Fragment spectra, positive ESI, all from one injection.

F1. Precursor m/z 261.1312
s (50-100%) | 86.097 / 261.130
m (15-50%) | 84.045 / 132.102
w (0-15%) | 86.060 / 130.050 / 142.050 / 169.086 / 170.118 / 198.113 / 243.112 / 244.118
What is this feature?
Low-mass fragments fit 132.102 C6H14NO2+, 86.097 C5H12N+, 84.045 C4H6NO+. Often a marker: 86.097 (leucine or isoleucine immonium), 84.045 (glutamate or glutamine fragment); isomers are possible. Retention time: 2.5 min.

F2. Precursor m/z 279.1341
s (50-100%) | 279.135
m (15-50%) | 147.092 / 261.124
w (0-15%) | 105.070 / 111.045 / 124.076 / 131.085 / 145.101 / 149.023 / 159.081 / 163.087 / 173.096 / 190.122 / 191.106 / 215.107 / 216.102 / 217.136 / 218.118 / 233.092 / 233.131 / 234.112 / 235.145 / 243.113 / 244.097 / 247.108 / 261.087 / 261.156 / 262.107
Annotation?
Ion C14H19N2O4+, likely [M+H]+ of C14H18N2O4; structure open. Estimated probability 0.78. Retention time: 2.6 min.
Fragment ions: 105.070 = C8H9+ | 111.045 = C6H7O2+ | 124.076 = C7H10NO+ | 131.085 = C10H11+ | 145.101 = C11H13+ | 147.092 = C9H11N2+ | 149.023 = C8H5O3+ | 159.081 = C11H11O+ | 163.087 = C9H11N2O+ | 173.096 = C12H13O+ | 190.122 = C12H16NO+ | 216.102 = C13H14NO2+ | 218.118 = C13H16NO2+ | 233.092 = C12H13N2O3+ | 234.112 = C13H16NO3+ | 235.145 = C13H19N2O2+ | 243.113 = C14H15N2O2+ | 244.097 = C14H14NO3+ | 247.108 = C13H15N2O3+ | 261.124 = C14H17N2O3+ | 262.107 = C14H16NO4+ | 279.135 = precursor

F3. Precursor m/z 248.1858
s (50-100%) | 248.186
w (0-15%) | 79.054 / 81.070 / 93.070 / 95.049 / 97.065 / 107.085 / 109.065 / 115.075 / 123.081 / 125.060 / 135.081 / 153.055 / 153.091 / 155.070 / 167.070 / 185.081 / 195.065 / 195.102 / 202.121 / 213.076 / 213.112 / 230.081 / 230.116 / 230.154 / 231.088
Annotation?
Composition C12H26NO4+; not identified further. This scan alone may not settle the call. Retention time: 2.6 min.

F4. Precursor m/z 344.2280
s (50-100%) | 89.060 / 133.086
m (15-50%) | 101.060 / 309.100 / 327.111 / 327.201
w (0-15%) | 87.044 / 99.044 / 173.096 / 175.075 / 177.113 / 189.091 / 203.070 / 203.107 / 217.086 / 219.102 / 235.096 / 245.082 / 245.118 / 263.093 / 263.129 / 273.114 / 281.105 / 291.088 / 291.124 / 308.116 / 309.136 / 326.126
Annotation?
Likely heptaethylene glycol, OCCOCCOCCOCCOCCOCCOCCO or a close isomer (C14H30O8, [M+NH4]+). Estimated probability 0.89. Retention time: 2.8 min.
Possible structures for C14H30O8 [M+NH4]+ (probability): heptaethylene glycol, OCCOCCOCCOCCOCCOCCOCCO, p=14% | none of these, p=86%
Fragment ions: 87.044 = C4H7O2+ | 89.060 = C4H9O2+ | 99.044 = C5H7O2+ | 101.060 = C5H9O2+ | 133.086 = C6H13O3+ | 173.096 = C12H13O+ | 175.075 = C11H11O2+ | 177.113 = C8H17O4+ | 189.091 = C12H13O2+ | 327.201 = C14H31O8+

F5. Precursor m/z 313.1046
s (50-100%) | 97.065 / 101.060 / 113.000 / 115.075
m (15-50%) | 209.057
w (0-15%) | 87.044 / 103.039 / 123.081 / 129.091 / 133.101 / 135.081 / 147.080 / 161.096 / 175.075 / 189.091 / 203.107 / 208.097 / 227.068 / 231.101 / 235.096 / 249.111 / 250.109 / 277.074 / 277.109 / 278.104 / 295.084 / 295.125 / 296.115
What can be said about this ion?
Ranked ion formulas (unconfirmed): C11H22O8P+ (score 0.42, explains 72%); C16H18NaO5+ (score 0.13, explains 84%). Low-mass fragments fit 129.091 C7H13O2+, 115.075 C6H11O2+, 101.060 C5H9O2+, 97.065 C6H9O+, 87.044 C4H7O2+. Retention time: 3.6 min.

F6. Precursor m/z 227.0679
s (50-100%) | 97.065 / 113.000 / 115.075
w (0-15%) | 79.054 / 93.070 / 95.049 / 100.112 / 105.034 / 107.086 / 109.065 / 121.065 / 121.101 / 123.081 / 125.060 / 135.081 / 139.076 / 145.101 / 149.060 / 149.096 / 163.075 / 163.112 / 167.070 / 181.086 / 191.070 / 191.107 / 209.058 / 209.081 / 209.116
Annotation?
Ranked ion formulas (unconfirmed): C7H16O6P+ (score 0.82, explains 54%); C12H12NaO3+ (score 0.12, explains 79%). The first would be C7H15O6P as [M+H]+. If C7H16O6P+: peaks explained: 209.058 C7H14O5P+, 115.075 C6H11O2+, 113.000 CH6O4P+, 109.065 C7H9O+, 97.065 C6H9O+, 95.049 C6H7O+, 93.070 C7H9+. Retention time: 3.6 min.

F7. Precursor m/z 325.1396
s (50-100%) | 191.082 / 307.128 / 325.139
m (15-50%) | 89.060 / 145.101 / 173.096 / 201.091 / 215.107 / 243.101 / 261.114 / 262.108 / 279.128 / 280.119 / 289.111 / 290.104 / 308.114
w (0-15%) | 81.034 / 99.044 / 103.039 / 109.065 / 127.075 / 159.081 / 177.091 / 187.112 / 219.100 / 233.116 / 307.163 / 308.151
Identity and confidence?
Likely Quinoxalinedione + 2Methyl +, Cc1cc2[nH]c(=O)c(=O)n(CC(O)C(O)C(O)CO)c2cc1C or a close isomer (C15H20N2O6, [M+H]+). Estimated probability 0.76. Retention time: 3.8 min.
Possible structures for C15H20N2O6 [M+H]+ (probability): Quinoxalinedione + 2Methyl +, Cc1cc2[nH]c(=O)c(=O)n(CC(O)C(O)C(O)CO)c2cc1C, p=27% | none of these, p=73%
Fragment ions: 81.034 = C5H5O+ | 89.060 = C4H9O2+ | 99.044 = C5H7O2+ | 103.039 = C4H7O3+ | 109.065 = C7H9O+ | 127.075 = C7H11O2+ | 145.101 = C11H13+ | 159.081 = C11H11O+ | 173.096 = C12H13O+ | 177.091 = C11H13O2+ | 187.112 = C13H15O+ | 191.082 = C10H11N2O2+ | 201.091 = C13H13O2+ | 215.107 = C14H15O2+ | 262.108 = C14H16NO4+ | 280.119 = C14H18NO5+ | 290.104 = C15H16NO5+ | 308.114 = C15H18NO6+ | 325.139 = precursor

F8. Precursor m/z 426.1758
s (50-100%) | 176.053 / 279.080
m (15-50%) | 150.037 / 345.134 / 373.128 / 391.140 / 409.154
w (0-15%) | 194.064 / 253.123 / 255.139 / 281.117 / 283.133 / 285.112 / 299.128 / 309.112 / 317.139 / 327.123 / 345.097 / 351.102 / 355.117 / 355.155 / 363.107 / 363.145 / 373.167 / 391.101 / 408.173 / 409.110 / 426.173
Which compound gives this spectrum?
Best ion formula, uncertain: C20H28NO9+. Retention time: 3.9 min.

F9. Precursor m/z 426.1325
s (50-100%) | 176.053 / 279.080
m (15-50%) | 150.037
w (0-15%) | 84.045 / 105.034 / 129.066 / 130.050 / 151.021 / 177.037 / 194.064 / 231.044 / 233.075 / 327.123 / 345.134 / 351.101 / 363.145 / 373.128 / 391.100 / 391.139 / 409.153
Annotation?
Best ion formula, uncertain: C18H24N3O7S+. Estimated probability 0.51. Retention time: 3.9 min.
Possible structures for C18H23N3O7S [M+H]+ (probability): NC(CCC(=O)NC(CSCC(=O)c1ccccc1)C(=O)NCC(=O)O)C(=O)O, p=15% | none of these, p=85%
Fragment ions: 150.037 = C8H8NS+ | 151.021 = C8H7OS+ | 176.053 = C10H10NS+ | 194.064 = C10H12NOS+ | 279.080 = C13H15N2O3S+ | 351.101 = C16H19N2O5S+

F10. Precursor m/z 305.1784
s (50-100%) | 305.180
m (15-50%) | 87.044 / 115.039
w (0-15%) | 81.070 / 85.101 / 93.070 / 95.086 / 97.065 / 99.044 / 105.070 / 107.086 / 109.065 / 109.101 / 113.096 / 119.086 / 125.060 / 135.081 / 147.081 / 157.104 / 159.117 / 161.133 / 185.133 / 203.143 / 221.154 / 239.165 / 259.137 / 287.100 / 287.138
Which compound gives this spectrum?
Mass differences fit C2H6O to 259.137. Low-mass fragments fit 161.133 C12H17+, 159.117 C12H15+, 119.086 C9H11+, 115.039 C5H7O3+, 113.096 C7H13O+, 109.101 C8H13+, 107.086 C8H11+, 105.070 C8H9+, 99.044 C5H7O2+, 97.065 C6H9O+, 95.086 C7H11+, 93.070 C7H9+, 87.044 C4H7O2+, 85.101 C6H13+, 81.070 C6H9+. Retention time: 4.1 min.

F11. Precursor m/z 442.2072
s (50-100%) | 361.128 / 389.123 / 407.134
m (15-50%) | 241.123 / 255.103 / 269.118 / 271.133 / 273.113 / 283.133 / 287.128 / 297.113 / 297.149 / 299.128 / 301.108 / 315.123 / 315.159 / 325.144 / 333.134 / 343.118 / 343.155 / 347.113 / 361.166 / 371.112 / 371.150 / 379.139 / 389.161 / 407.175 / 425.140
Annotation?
Ion C21H32NO9+, likely [M+NH4]+ of C21H28O9; structure open. Estimated probability 0.92. Retention time: 4.4 min.
Fragment ions: 241.123 = C16H17O2+ | 283.133 = C18H19O3+ | 297.113 = C18H17O4+ | 297.149 = C19H21O3+ | 299.128 = C18H19O4+ | 315.123 = C18H19O5+ | 315.159 = C19H23O4+ | 325.144 = C20H21O4+ | 333.134 = C18H21O6+ | 343.118 = C19H19O6+ | 343.155 = C20H23O5+ | 347.113 = C18H19O7+ | 361.128 = C19H21O7+ | 371.150 = C21H23O6+ | 379.139 = C19H23O8+

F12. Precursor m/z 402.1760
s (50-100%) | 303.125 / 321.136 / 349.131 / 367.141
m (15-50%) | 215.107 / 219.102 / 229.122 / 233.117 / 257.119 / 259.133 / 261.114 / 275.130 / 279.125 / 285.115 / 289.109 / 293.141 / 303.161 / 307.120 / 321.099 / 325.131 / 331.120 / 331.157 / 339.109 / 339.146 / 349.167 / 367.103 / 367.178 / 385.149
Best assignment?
Composition C18H28NO9+; not identified further. This scan alone may not settle the call. Retention time: 4.5 min.

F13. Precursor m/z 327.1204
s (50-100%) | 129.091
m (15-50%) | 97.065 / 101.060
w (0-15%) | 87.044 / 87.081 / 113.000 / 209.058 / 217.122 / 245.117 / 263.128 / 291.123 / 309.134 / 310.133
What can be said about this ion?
Ranked ion formulas (unconfirmed): C17H20NaO5+ (score 0.12, explains 91%). Low-mass fragments fit 129.091 C7H13O2+, 101.060 C5H9O2+, 97.065 C6H9O+, 87.044 C4H7O2+. Retention time: 4.7 min.

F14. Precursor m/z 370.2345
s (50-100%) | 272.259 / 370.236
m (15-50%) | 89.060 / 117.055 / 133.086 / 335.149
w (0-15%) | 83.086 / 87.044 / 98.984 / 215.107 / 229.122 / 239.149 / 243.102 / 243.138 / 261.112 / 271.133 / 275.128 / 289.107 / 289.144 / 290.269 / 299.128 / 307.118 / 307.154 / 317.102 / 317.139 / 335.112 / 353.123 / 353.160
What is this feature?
Mass differences fit H3PO4 to 272.259. Low-mass fragments fit 133.086 C6H13O3+, 117.055 C5H9O3+, 89.060 C4H9O2+, 83.086 C6H11+. Often a marker: 133.086 (polyethylene glycol unit), 89.060 (polyethylene glycol unit); isomers are possible. Retention time: 4.7 min.

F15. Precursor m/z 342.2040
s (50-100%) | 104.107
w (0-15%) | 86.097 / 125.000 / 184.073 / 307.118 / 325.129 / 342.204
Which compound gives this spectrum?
Ion C14H33NO6P+, likely [M+H]+ of C14H32NO6P; structure open. Likely class: Glycerophospholipids. Estimated probability 0.81. Retention time: 4.7 min.
Possible structures (probability): CCCCCCOCC(O)COP(=O)([O-])OCC[N+](C)(C)C as [M+H]+ (in silico), p=14% | CCCOCC(COP(=O)(O)OCC[N+](C)(C)C)OCCC as [M+H]+, p=5% | CCCCCCOC(CO)COP(=O)([O-])OCC[N+](C)(C)C as [M+H]+ (in silico), p=3% | none of these, p=78%
Fragment ions: 86.097 = C5H12N+ | 104.107 = C5H14NO+ | 125.000 = C2H6O4P+ | 184.073 = C5H15NO4P+ | 342.204 = precursor

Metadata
Source given for the study: environmental samples
Instrument: Q Exactive
Study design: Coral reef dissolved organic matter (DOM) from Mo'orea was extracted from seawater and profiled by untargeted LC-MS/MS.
Setting: coral reef, Mo'orea
Method: Q Exactive LC-MS/MS, PPL extract
Material: seawater DOM (PPL extract)
Data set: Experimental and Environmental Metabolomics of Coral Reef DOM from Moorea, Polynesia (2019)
